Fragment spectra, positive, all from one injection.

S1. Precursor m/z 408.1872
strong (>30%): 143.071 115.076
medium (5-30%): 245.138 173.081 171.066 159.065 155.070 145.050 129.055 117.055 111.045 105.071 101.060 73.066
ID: Ranked ion formulas (unconfirmed): C17H30NO10+, score 0.66. Assuming C17H30NO10+: peaks explained: 245.138 C12H21O5+, 173.081 C8H13O4+, 171.066 C8H11O4+, 159.065 C7H11O4+, 155.070 C8H11O3+, 145.050 C6H9O4+, 129.055 C6H9O3+, 117.055 C5H9O3+, 115.076 C6H11O2+, 111.045 C6H7O2+, 105.071 C8H9+, 101.060 C5H9O2+, 73.066 C4H9O+. RT 404 s.

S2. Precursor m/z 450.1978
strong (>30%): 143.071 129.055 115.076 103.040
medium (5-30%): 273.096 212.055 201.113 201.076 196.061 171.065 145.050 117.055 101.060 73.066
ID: Ranked ion formulas (unconfirmed): C19H32NO11+, score 0.62. Assuming C19H32NO11+: fragment formulas: 273.096 C12H17O7+, 212.055 C9H10NO5+, 201.113 C10H17O4+, 201.076 C9H13O5+, 196.061 C9H10NO4+, 171.065 C8H11O4+, 145.050 C6H9O4+, 129.055 C6H9O3+, 117.055 C5H9O3+, 115.076 C6H11O2+, 103.040 C4H7O3+, 101.060 C5H9O2+, 73.066 C4H9O+. RT 405 s.

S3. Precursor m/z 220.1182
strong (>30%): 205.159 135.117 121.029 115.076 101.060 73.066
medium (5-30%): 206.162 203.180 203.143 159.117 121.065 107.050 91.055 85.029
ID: Best ion formula, uncertain: C9H18NO5+. This spectrum alone may not be enough to confirm it. RT 406 s.
Peaks:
73.066: C4H9O+
85.029: C4H5O2+
91.055: C7H7+
101.060: C5H9O2+
107.050: C7H7O+
115.076: C6H11O2+
121.029: C7H5O2+ loss of C2H13NO3
121.065: C8H9O+ loss of CH9NO4

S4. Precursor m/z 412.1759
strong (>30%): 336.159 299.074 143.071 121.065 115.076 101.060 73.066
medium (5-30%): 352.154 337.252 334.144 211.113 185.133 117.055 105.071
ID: Ranked ion formulas (unconfirmed): C23H26NO6+, score 0.60. The first would be C23H25NO6 as [M+H]+. Assuming C23H26NO6+: fragment formulas: 352.154 C21H22NO4+, 336.159 C21H22NO3+, 334.144 C21H20NO3+, 211.113 C15H15O+, 185.133 C14H17+, 121.065 C8H9O+, 117.055 C5H9O3+, 115.076 C6H11O2+, 105.071 C8H9+, 101.060 C5H9O2+, 73.066 C4H9O+. RT 406 s.

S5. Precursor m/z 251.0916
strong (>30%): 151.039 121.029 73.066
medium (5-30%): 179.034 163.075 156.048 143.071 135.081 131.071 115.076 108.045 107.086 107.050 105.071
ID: Best ion formula, uncertain: C13H15O5+. RT 406 s.
Peaks:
73.066: C4H9O+
105.071: C8H9+
107.050: C7H7O+
107.086: C8H11+
115.076: C6H11O2+
121.029: C7H5O2+
131.071: C6H11O3+
135.081: C9H11O+
151.039: C8H7O3+
163.075: C10H11O2+ loss of C3H4O3
179.034: C9H7O4+ loss of C4H8O

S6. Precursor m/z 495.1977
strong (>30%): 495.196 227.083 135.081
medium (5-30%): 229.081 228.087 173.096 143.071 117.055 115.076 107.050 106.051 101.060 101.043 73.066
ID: Fragments with one fitting formula: 117.055 C5H9O3+, 106.051 C3H8NO3+, 73.066 C4H9O+. RT 407 s.

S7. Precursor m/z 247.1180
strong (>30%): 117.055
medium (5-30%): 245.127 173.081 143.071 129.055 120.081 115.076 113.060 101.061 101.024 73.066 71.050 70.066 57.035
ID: Best ion formula, uncertain: C11H19O6+. RT 407 s.
Peaks:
57.035: C3H5O+
71.050: C4H7O+
73.066: C4H9O+
101.024: C4H5O3+
101.061: C5H9O2+
113.060: C6H9O2+
115.076: C6H11O2+
117.055: C5H9O3+
129.055: C6H9O3+
173.081: C8H13O4+ loss of C3H6O2

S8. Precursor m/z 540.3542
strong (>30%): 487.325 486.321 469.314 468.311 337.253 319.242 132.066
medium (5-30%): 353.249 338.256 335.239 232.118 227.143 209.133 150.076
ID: Likely formula C29H49NO8 ([M+H]+, ion C29H50NO8+). Likely class: Steroids and steroid derivatives. RT 408 s.
Peaks:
132.066: C5H10NO3+
150.076: C5H12NO4+
209.133: C16H17+
227.143: C16H19O+
232.118: C10H18NO5+
468.311: C29H42NO4+ loss of H8O4
486.321: C29H44NO5+ loss of 3 H2O
Chance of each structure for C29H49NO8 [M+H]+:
CC(CCC(=O)NCC(=O)OCC(O)CO)C1CCC2C3C(O)CC4CC(O)CCC4(C)C3CC(O)C12C (in silico), p=21%
other, p=79%

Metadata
Organism or sample type: Fusarium fujikuroi
Acquired on: Q Exactive
Sample metadata: medium: high-nitrogen ICI medium (60 mM NH4NO3); material: culture extract; treatment: conditioned medium of R. solanacearum ΔrmyA mutant (no ralsolamycin)
Study: Fusarium
